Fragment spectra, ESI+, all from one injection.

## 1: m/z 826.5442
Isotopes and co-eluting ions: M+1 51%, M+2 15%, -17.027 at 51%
+++ (above 50% of base peak) | 184.0733 [C5H15NO4P+]
++ (10-50%) | 202.0888 643.5259 767.5190 808.5825
+ (below 10%) | 102.1279 149.9469 166.9919 254.9013 339.2870 380.7788 443.1260 559.3843 [C30H55O9+]
Ion formula probably C41H81NO13P+. Class: Glycerophospholipids. Another ion of the same compound would help confirm this. It comes off at 376 s. Collision energy 23.

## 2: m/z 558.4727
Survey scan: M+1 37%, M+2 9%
+++ (above 50% of base peak) | 369.2998 [C22H41O4+] 397.3309 [C24H45O4+]
+ (below 10%) | 425.3622 [C26H49O4+]
Ion formula probably C32H64NO6+. It comes off at 376 s. Collision energy 23.

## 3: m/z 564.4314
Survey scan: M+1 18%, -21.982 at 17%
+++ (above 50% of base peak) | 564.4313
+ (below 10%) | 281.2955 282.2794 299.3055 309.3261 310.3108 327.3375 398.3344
Ion formula probably C32H60NaO6+. The selected precursor is its M+1 isotope peak. It comes off at 378 s. Collision energy 23.

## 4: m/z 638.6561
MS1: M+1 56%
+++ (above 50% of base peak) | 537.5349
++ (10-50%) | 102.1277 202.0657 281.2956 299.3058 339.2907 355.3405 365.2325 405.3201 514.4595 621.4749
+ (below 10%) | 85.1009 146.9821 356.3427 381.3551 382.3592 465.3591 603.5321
Not annotated. It comes off at 378 s. Collision energy 23.

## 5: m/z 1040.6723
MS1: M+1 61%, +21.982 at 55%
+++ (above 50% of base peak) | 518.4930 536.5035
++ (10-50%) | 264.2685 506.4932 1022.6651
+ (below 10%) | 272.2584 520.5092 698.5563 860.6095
Ion C52H98NO19+, likely [M+H]+ of C52H97NO19; structure open. It comes off at 378 s. Collision energy 23.

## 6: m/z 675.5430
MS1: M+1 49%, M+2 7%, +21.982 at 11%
+++ (above 50% of base peak) | 184.0733 [C5H15NO4P+]
+ (below 10%) | 185.0770
Ion C37H76N2O6P+, likely [M+H]+ of C37H75N2O6P; structure open. Class: Sphingolipids. It comes off at 378 s. Collision energy 23.

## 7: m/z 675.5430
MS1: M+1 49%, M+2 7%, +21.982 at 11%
+++ (above 50% of base peak) | 184.0732 [C5H15NO4P+]
Ion C37H76N2O6P+, likely [M+H]+ of C37H75N2O6P; structure open. This scan alone may not settle the call. It comes off at 378 s. Collision energy 23.

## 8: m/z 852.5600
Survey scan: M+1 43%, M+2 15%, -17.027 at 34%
+++ (above 50% of base peak) | 184.0728 [C5H15NO4P+] 575.5031 [C37H67O4+]
++ (10-50%) | 101.8874 102.1278 286.9910 [C9H5NO10+•] 314.8990 331.1454 [C19H24O3P+] 352.2736 404.4053 411.2145 [C18H36O8P+] 620.1660
Ion formula probably C43H83NO13P+. It comes off at 379 s. Collision energy 23.

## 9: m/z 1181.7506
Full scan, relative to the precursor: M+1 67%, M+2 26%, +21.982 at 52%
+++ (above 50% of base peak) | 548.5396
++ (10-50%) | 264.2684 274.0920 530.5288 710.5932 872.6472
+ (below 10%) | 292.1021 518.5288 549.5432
Ion C59H109N2O21+, likely [M+H]+ of C59H108N2O21; structure open. Much of the strong signal is not assigned to this ion. It comes off at 379 s. Collision energy 23.

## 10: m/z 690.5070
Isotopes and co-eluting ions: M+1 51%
+++ (above 50% of base peak) | 184.0732 [C5H15NO4P+]
++ (10-50%) | 690.5064 [precursor]
A weak lead: PC 29:1, C37H72NO8P, [M+H]+. This scan alone may not settle the call. It comes off at 380 s. Collision energy 23.

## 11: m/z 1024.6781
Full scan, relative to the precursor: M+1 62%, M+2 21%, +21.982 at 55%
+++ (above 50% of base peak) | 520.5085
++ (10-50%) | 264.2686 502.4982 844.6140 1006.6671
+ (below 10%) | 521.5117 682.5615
The ion is C52H98NO18+. Much of the strong signal is not assigned to this ion. It comes off at 382 s. Collision energy 23.

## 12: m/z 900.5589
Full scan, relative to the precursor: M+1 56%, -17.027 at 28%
+++ (above 50% of base peak) | 623.5022
++ (10-50%) | 102.1276
+ (below 10%) | 203.1026 425.0987 [C19H22O9P+] 525.7702 546.2242 684.9141 776.6984
Ion formula probably C47H83NO13P+. It comes off at 382 s. Collision energy 23.

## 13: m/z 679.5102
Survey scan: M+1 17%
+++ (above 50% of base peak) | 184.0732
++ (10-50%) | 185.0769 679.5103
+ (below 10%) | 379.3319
Probably PC 28:0, C36H72NO8P, as [M+H]+. The selected precursor is its M+1 isotope peak. It comes off at 383 s. Collision energy 23.

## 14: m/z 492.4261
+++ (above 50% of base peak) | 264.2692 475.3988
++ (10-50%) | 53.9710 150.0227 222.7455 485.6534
Precursor loses NH3 to 475.3988. Formula candidates: C27H58NO6+, score 0.83. Top candidate: [M+NH4]+ of C27H54O6. If C27H58NO6+: peaks explained: 475.3988 C27H55O6+, 264.2692 C18H34N+. The spectrum may be mixed. It comes off at 384 s. Collision energy 23.

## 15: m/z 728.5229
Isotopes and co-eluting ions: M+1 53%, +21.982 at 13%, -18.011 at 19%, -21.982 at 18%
+++ (above 50% of base peak) | 184.0733 [C5H15NO4P+]
++ (10-50%) | 728.5217 [precursor]
Ion C40H75NO8P+, likely [M+H]+ of C40H74NO8P; structure open. Class: Glycerophospholipids. It comes off at 384 s. Collision energy 23.

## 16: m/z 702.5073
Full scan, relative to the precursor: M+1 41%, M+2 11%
+++ (above 50% of base peak) | 184.0732 [C5H15NO4P+]
++ (10-50%) | 702.5043 [precursor]
Probably PC 30:2, C38H72NO8P, as [M+H]+. It comes off at 385 s. Collision energy 23.

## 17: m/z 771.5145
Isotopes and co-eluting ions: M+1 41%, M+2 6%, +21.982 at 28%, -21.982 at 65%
+++ (above 50% of base peak) | 433.2324 [C19H39NaO7P+] 459.2478 [C21H41NaO7P+]
++ (10-50%) | 120.9660 313.2736 [C19H37O3+] 339.2896 [C21H39O3+] 771.5151 [precursor]
Ion formula probably C40H77NaO10P+. It comes off at 385 s. Collision energy 23.

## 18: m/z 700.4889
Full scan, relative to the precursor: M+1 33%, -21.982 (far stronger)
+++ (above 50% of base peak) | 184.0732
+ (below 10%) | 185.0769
Ion formula probably C36H72NNaO8P+. Class: Glycerophospholipids. It comes off at 386 s. Collision energy 23.

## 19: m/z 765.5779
+++ (above 50% of base peak) | 102.1277 [C6H16N+]
++ (10-50%) | 103.1310 500.3945 [C28H54NO6+] 501.3977 608.3951 664.4564 [C34H67NO9P+]
+ (below 10%) | 85.1011 [C6H13+] 482.3833 [C28H52NO5+]
Ion formula probably C40H82N2O9P+. Another ion of the same compound would help confirm this. The spectrum may be mixed. It comes off at 386 s. Collision energy 23.

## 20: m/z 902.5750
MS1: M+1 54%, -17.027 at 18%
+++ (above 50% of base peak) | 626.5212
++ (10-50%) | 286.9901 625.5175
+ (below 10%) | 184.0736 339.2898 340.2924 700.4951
Ion formula probably C47H85NO13P+. It comes off at 387 s. Collision energy 23.

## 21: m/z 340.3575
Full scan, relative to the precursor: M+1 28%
+++ (above 50% of base peak) | 340.3573 [precursor]
+ (below 10%) | 71.0856 [C5H11+] 99.0804 [C6H11O+] 127.1117 [C8H15O+] 173.0957
The ion is C22H46NO+. This scan alone may not settle the call. It comes off at 387 s. Collision energy 23.

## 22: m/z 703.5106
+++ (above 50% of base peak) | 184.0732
[M+H]+ of PC 30:2, C38H72NO8P. The selected precursor is its M+1 isotope peak. The spectrum may be mixed. It comes off at 388 s. Collision energy 23.

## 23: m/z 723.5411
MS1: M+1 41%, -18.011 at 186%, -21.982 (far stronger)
+++ (above 50% of base peak) | 664.4661 [C36H68NNaO6P+ (C3H9N lost)] 723.5422 [precursor]
++ (10-50%) | 540.4749 [C34H63NNaO2+]
+ (below 10%) | 86.0964 [C5H12N+] 608.3941
A weak lead: SM 34:2;O2, C39H77N2O6P, [M+Na]+. It comes off at 389 s. Collision energy 23.

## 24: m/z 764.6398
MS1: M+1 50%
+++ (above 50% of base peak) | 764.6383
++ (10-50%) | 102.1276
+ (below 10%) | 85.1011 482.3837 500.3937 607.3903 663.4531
Unassigned. It comes off at 390 s. Collision energy 23.

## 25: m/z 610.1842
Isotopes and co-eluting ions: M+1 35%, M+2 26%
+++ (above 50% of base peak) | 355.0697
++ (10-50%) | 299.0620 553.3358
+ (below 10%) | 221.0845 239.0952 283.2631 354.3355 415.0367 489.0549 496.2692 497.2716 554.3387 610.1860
Reads as siloxane background ion. This scan alone may not settle the call. It comes off at 390 s. Collision energy 23.

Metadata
Sample origin: Homo sapiens
Mass spectrometer: Thermo Orbitrap Exploris 240
Material: cultured fibroblast cells
Treatment: HCMV infection (TB40/E-GFP)
Time: 72 hours post infection
Strain: HFF-hTERT fibroblasts
Sample: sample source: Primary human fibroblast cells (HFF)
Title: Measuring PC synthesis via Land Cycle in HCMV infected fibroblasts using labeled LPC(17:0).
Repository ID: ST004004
